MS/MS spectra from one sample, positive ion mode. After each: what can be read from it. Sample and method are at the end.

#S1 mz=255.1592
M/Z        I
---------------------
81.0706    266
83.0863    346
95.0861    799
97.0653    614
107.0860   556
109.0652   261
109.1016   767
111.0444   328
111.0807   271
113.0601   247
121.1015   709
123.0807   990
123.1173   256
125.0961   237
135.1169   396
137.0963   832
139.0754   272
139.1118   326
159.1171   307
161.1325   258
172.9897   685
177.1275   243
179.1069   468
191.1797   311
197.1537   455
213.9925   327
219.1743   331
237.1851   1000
Composition C14H23O4+; not identified further. Retention time: 354 s.
Assigned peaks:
  197.1537: C12H21O2+
  179.1069: C11H15O2+
  177.1275: C12H17O+
  161.1325: C12H17+
  159.1171: C12H15+
  139.1118: C9H15O+
  139.0754: C8H11O2+
  113.0601: C6H9O2+
  111.0807: C7H11O+
  111.0444: C6H7O2+
  109.1016: C8H13+
  109.0652: C7H9O+
  107.0860: C8H11+
  97.0653: C6H9O+
  95.0861: C7H11+
  83.0863: C6H11+
  81.0706: C6H9+

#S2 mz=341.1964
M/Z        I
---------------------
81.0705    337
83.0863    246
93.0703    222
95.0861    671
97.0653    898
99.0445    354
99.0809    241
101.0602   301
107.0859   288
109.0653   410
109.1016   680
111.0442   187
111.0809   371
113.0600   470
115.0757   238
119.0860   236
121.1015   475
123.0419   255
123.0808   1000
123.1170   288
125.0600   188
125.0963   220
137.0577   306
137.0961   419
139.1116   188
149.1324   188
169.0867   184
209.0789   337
Best ion formula, uncertain: C18H29O6+. Retention time: 353 s.
Assigned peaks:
  169.0867: C9H13O3+
  149.1324: C11H17+
  139.1116: C9H15O+
  125.0600: C7H9O2+
  119.0860: C9H11+
  115.0757: C6H11O2+
  113.0600: C6H9O2+
  111.0809: C7H11O+
  111.0442: C6H7O2+
  109.1016: C8H13+
  109.0653: C7H9O+
  107.0859: C8H11+
  101.0602: C5H9O2+
  99.0809: C6H11O+
  99.0445: C5H7O2+
  97.0653: C6H9O+
  95.0861: C7H11+
  93.0703: C7H9+
  83.0863: C6H11+
  81.0705: C6H9+

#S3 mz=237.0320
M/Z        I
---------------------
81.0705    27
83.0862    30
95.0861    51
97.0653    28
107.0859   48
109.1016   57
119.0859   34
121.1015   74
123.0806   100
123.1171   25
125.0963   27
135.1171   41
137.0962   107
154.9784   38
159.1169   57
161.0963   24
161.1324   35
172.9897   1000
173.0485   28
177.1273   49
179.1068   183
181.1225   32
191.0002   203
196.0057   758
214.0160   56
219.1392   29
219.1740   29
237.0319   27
Probably not a sample metabolite as such: iron adduct ion, FeC9H13N2O2+. Retention time: 363 s.

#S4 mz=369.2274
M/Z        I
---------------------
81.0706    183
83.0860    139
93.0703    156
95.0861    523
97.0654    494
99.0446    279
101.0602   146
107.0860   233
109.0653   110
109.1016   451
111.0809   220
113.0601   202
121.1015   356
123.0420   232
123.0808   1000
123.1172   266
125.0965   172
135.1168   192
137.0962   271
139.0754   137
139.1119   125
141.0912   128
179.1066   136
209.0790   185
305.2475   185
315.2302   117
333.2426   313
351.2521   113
Candidate ion formulas, none certain: C20H33O6+ 0.65. Under C20H33O6+: peaks explained: 179.1066 C11H15O2+, 141.0912 C8H13O2+, 139.1119 C9H15O+, 139.0754 C8H11O2+, 113.0601 C6H9O2+, 111.0809 C7H11O+, 109.1016 C8H13+, 109.0653 C7H9O+, 107.0860 C8H11+, 101.0602 C5H9O2+, 99.0446 C5H7O2+, 97.0654 C6H9O+, 95.0861 C7H11+, 93.0703 C7H9+, 83.0860 C6H11+, 81.0706 C6H9+. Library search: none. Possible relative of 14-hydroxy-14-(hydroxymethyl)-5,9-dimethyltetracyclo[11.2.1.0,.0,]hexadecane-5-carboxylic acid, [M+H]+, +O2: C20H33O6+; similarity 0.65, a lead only. Retention time: 360 s.

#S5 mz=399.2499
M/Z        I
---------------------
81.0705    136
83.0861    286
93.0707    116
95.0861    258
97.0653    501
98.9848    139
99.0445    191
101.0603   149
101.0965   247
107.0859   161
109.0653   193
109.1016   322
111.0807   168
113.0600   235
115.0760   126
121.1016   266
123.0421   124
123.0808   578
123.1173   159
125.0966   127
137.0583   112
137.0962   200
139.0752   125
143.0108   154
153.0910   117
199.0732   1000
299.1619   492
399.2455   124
By mass alone: 115.0760 C6H11O2+, 113.0600 C6H9O2+, 111.0807 C7H11O+, 109.1016 C8H13+, 109.0653 C7H9O+, 107.0859 C8H11+, 101.0965 C6H13O+, 101.0603 C5H9O2+, 99.0445 C5H7O2+, 97.0653 C6H9O+, 95.0861 C7H11+, 93.0707 C7H9+, 83.0861 C6H11+, 81.0705 C6H9+. Candidate ion formulas, none certain: C18H40O7P+ 0.46. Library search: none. Retention time: 354 s.

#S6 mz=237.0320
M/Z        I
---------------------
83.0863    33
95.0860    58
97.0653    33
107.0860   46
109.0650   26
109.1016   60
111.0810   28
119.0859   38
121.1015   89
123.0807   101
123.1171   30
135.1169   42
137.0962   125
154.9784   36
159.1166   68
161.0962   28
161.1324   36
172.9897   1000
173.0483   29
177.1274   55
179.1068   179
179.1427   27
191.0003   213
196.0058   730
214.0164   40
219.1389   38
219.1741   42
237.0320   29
Probably not a sample metabolite as such: iron adduct ion, FeC9H13N2O2+. Retention time: 356 s.

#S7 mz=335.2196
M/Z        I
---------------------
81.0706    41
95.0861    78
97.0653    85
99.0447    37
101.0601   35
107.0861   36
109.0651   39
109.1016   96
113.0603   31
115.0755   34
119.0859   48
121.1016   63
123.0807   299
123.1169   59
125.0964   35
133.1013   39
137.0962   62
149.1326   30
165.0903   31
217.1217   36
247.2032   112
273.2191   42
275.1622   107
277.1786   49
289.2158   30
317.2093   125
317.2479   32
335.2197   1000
Likely formula C18H32O4 ([M+Na]+, ion C18H32NaO4+). Retention time: 351 s.
Assigned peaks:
  335.2197: precursor
  317.2093: C18H30NaO3+
  289.2158: C17H30NaO2+
  277.1786: C15H26NaO3+
  275.1622: C15H24NaO3+
  273.2191: C17H30NaO+
  247.2032: C15H28NaO+
  149.1326: C11H17+
  133.1013: C10H13+
  119.0859: C9H11+
  115.0755: C6H11O2+
  113.0603: C6H9O2+
  109.1016: C8H13+
  109.0651: C7H9O+
  107.0861: C8H11+
  101.0601: C5H9O2+
  99.0447: C5H7O2+
  97.0653: C6H9O+
  95.0861: C7H11+
  81.0706: C6H9+

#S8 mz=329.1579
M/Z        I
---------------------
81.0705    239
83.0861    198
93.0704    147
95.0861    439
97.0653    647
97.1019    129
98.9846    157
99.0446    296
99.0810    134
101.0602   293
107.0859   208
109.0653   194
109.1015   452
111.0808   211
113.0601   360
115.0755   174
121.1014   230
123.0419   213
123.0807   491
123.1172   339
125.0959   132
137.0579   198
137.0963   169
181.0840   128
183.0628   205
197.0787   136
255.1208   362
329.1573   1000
Best ion formula, uncertain: C14H26NaO7+. This ion alone may not settle the call. Retention time: 358 s.
Assigned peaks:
  329.1573: precursor
  255.1208: C11H20NaO5+
  197.0787: C8H14NaO4+
  183.0628: C7H12NaO4+
  181.0840: C8H14NaO3+
  137.0579: C6H10NaO2+
  115.0755: C6H11O2+
  113.0601: C6H9O2+
  111.0808: C7H11O+
  109.1015: C8H13+
  109.0653: C7H9O+
  107.0859: C8H11+
  101.0602: C5H9O2+
  99.0810: C6H11O+
  99.0446: C5H7O2+
  97.1019: C7H13+
  97.0653: C6H9O+
  95.0861: C7H11+
  93.0704: C7H9+
  83.0861: C6H11+
  81.0705: C6H9+

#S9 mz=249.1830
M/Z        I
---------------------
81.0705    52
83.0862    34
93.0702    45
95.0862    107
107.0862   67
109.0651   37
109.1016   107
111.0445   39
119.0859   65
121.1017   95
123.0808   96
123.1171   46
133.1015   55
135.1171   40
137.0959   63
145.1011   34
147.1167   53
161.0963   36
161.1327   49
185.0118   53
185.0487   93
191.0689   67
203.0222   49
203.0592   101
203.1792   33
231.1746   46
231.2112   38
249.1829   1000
Likely formula C14H26O2 ([M+Na]+, ion C14H26NaO2+). This ion alone may not settle the call. Retention time: 359 s.
Assigned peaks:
  249.1829: precursor
  161.1327: C12H17+
  147.1167: C11H15+
  133.1015: C10H13+
  119.0859: C9H11+
  109.1016: C8H13+
  109.0651: C7H9O+
  107.0862: C8H11+
  95.0862: C7H11+
  93.0702: C7H9+
  83.0862: C6H11+
  81.0705: C6H9+

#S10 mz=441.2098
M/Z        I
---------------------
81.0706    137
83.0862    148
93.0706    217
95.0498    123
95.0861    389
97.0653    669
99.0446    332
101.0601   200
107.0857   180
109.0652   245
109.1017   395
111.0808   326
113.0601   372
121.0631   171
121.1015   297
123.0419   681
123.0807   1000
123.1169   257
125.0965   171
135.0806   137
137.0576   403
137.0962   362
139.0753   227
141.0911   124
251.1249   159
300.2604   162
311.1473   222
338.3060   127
Best ion formula, uncertain: C20H34NaO9+. Retention time: 354 s.
Assigned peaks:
  311.1473: C14H24NaO6+
  141.0911: C8H13O2+
  139.0753: C8H11O2+
  137.0576: C6H10NaO2+
  135.0806: C9H11O+
  121.0631: C6H10NaO+
  113.0601: C6H9O2+
  111.0808: C7H11O+
  109.1017: C8H13+
  109.0652: C7H9O+
  107.0857: C8H11+
  101.0601: C5H9O2+
  99.0446: C5H7O2+
  97.0653: C6H9O+
  95.0861: C7H11+
  95.0498: C6H7O+
  93.0706: C7H9+
  83.0862: C6H11+
  81.0706: C6H9+

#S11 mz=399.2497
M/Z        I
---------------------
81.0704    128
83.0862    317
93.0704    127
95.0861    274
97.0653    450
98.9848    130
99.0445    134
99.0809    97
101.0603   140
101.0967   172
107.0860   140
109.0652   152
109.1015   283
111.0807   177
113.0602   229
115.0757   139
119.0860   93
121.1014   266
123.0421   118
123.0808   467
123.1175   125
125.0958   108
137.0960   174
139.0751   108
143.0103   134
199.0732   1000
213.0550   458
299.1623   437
Likely Tri(butoxyethyl)phosphate, CCCCOCCOP(=O)(OCCOCCCC)OCCOCCCC (C18H39O7P, [M+H]+). A better scan would help confirm this. Retention time: 360 s.
Possible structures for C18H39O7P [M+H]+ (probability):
  Tri(butoxyethyl)phosphate, CCCCOCCOP(=O)(OCCOCCCC)OCCOCCCC (0.73)
  none of these (0.27)
Assigned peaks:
  299.1623: C12H28O6P+ (piece *OP(=O)(OCCOCCCC)OCCOCCCC)
  199.0732: C6H16O5P+
  143.0103: C2H8O5P+
  139.0751: C8H11O2+
  119.0860: C9H11+
  115.0757: C6H11O2+
  113.0602: C6H9O2+
  111.0807: C7H11O+
  109.1015: C8H13+
  109.0652: C7H9O+
  107.0860: C8H11+
  101.0967: C6H13O+ (piece *CCOCCCC)
  101.0603: C5H9O2+
  99.0809: C6H11O+
  99.0445: C5H7O2+
  98.9848: H4O4P+
  97.0653: C6H9O+
  95.0861: C7H11+
  93.0704: C7H9+
  83.0862: C6H11+
  81.0704: C6H9+

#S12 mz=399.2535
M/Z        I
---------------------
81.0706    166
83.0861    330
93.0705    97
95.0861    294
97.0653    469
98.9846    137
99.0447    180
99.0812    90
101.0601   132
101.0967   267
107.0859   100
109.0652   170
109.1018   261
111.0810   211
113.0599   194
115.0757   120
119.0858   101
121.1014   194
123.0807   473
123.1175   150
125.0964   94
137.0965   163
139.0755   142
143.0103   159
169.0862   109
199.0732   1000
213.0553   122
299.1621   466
By mass alone: 119.0858 C9H11+, 115.0757 C6H11O2+, 113.0599 C6H9O2+, 111.0810 C7H11O+, 109.1018 C8H13+, 109.0652 C7H9O+, 107.0859 C8H11+, 101.0967 C6H13O+, 101.0601 C5H9O2+, 99.0812 C6H11O+, 99.0447 C5H7O2+, 97.0653 C6H9O+, 95.0861 C7H11+, 93.0705 C7H9+, 83.0861 C6H11+, 81.0706 C6H9+. Formula: undetermined. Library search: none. Retention time: 358 s.

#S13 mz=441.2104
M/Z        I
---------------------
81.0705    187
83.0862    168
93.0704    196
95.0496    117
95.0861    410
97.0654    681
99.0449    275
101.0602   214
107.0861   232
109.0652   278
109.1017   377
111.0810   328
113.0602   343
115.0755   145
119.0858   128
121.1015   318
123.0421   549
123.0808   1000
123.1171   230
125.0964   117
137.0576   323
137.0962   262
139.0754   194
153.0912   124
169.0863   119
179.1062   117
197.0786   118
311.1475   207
Best ion formula, uncertain: C20H34NaO9+. Retention time: 361 s.
Assigned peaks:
  311.1475: C14H24NaO6+
  197.0786: C8H14NaO4+
  169.0863: C9H13O3+
  153.0912: C9H13O2+
  139.0754: C8H11O2+
  137.0576: C6H10NaO2+
  119.0858: C9H11+
  115.0755: C6H11O2+
  113.0602: C6H9O2+
  111.0810: C7H11O+
  109.1017: C8H13+
  109.0652: C7H9O+
  107.0861: C8H11+
  101.0602: C5H9O2+
  99.0449: C5H7O2+
  97.0654: C6H9O+
  95.0861: C7H11+
  95.0496: C6H7O+
  93.0704: C7H9+
  83.0862: C6H11+
  81.0705: C6H9+

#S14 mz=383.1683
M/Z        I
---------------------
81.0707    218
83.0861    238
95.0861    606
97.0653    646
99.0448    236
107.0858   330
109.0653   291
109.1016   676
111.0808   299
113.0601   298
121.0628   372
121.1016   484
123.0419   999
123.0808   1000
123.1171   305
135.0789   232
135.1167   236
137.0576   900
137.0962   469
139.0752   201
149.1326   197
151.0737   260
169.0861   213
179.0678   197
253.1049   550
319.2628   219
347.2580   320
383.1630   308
Best ion formula, uncertain: C17H28NaO8+. Retention time: 363 s.
Assigned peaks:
  253.1049: C11H18NaO5+
  179.0678: C8H12NaO3+
  169.0861: C9H13O3+
  151.0737: C7H12NaO2+
  149.1326: C11H17+
  139.0752: C8H11O2+
  137.0576: C6H10NaO2+
  135.0789: C7H12NaO+
  121.0628: C6H10NaO+
  113.0601: C6H9O2+
  111.0808: C7H11O+
  109.1016: C8H13+
  109.0653: C7H9O+
  107.0858: C8H11+
  99.0448: C5H7O2+
  97.0653: C6H9O+
  95.0861: C7H11+
  83.0861: C6H11+
  81.0707: C6H9+

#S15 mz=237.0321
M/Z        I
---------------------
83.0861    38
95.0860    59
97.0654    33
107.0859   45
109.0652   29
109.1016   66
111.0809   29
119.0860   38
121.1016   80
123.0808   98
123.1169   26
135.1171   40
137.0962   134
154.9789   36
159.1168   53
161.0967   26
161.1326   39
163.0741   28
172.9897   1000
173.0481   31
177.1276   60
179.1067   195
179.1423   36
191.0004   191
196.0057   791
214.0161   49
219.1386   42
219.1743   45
Probably not a sample metabolite as such: iron adduct ion, FeC9H13N2O2+. Retention time: 351 s.

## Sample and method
Acquired on: Q Exactive
Run type: blank
Method: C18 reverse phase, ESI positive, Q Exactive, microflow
Data set: 09182020 Mouse diet study microflow
Keywords: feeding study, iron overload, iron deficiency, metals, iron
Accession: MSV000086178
